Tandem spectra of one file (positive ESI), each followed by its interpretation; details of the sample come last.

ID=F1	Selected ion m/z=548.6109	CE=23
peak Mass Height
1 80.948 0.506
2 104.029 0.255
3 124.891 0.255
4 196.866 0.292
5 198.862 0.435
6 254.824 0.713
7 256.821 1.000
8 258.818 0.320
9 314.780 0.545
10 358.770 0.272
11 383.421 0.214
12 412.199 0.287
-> Likely inorganic or metal-containing ion. Confidence 0.80. Eluted at 1.7 min.

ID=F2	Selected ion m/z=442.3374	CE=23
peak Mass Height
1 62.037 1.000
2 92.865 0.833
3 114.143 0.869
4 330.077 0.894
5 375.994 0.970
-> Ion formula probably C21H48NO8+. A better scan would help confirm this. Much of the strong signal is not assigned to this ion. Eluted at 1.7 min.

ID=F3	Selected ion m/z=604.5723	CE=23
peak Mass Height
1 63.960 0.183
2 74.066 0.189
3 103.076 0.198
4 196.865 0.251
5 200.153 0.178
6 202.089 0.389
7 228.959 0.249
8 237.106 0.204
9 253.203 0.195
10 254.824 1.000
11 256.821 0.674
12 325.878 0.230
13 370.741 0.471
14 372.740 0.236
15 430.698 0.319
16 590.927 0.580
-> Likely inorganic or metal-containing ion. Confidence 0.65. Eluted at 1.8 min.

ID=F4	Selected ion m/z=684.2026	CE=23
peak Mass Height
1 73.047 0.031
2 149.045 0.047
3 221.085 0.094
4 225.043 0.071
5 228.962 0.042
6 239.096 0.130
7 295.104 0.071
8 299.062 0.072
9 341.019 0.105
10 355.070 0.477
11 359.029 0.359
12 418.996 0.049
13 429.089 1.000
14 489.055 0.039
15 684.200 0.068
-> Likely siloxane background ion. Confidence 0.95. Eluted at 1.7 min.

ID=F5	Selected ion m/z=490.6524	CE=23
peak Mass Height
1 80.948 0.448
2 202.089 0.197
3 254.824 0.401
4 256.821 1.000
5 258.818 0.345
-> Likely inorganic or metal-containing ion. Confidence 0.80. Eluted at 1.7 min.

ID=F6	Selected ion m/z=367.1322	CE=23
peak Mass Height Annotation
1 75.933 0.130
2 88.888 0.107
3 153.930 0.130
4 157.828 0.113
5 160.043 1.000 C6H10NO2S+
6 161.798 0.106
7 202.089 0.258 C9H16NO2S+
8 232.064 0.148 C9H14NO4S+
9 234.056 0.131
10 283.257 0.119
11 335.106 0.590 C16H19N2O4S+
12 367.134 0.505 C17H23N2O5S+ precursor
-> [M+H]+ of C17H22N2O5S; best candidate, uncertain: COC(=O)C(NC(=O)Cc1ccccc1)C1NC(C(=O)O)C(C)(C)S1. A better scan would help confirm this. Confidence 0.67. The spectrum may be mixed. Eluted at 1.8 min.
Possible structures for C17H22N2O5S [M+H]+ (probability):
- COC(=O)C(NC(=O)Cc1ccccc1)C1NC(C(=O)O)C(C)(C)S1 0.67
- something else 0.33

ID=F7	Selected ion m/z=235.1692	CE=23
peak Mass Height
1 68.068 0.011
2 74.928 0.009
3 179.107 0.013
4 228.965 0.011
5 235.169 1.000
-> Ion formula probably C15H23O2+. Eluted at 1.7 min.

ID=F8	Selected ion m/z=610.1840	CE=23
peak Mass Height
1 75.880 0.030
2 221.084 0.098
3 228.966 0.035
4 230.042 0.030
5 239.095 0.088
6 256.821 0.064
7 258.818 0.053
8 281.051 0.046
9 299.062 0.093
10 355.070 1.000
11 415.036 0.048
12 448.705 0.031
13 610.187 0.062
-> Likely siloxane background ion. Confidence 0.95. Eluted at 1.8 min.

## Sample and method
Sample origin: Homo sapiens
MS platform: Thermo Orbitrap Exploris 240
Preparation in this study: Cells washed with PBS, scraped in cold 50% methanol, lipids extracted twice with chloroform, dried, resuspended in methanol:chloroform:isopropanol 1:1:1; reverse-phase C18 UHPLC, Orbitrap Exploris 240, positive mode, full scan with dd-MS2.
Material: cultured fibroblast cells
Treatment: mock infection
Time: 24 hours post infection
Strain: HFF-hTERT fibroblasts
Sample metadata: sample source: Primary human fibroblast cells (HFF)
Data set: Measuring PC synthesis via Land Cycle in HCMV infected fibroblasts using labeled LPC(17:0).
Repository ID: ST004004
